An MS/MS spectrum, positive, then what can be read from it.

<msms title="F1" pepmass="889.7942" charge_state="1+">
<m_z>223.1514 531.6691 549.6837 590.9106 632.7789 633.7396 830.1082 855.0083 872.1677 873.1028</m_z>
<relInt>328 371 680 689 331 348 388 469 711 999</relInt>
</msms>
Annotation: Best ion formula, uncertain: C55H105N2O6+. Another ion of the same compound would help confirm this. RT = 70.7 min

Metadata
Organism: Mus musculus; MERS coronavirus
MS platform: LTQ Orbitrap Velos
Study design: Lipidomics of lungs from hDPP4 transgenic mice infected with mouse-adapted icMERS-CoV at two doses, compared with mock-infected controls, sampled on days 2, 4 and 7. The study is part of a multi-omics compendium of host responses to viral infection.
Sample: dose: 5x10^4 pfu; time: day 2; treatment: icMERS-CoV MA1 infection, 5x10^4 pfu; strain: C57BL/6J-hDPP4; method: lipidomics LC-MS/MS positive mode, LTQ Orbitrap Velos, HSS T3; material: lung
Data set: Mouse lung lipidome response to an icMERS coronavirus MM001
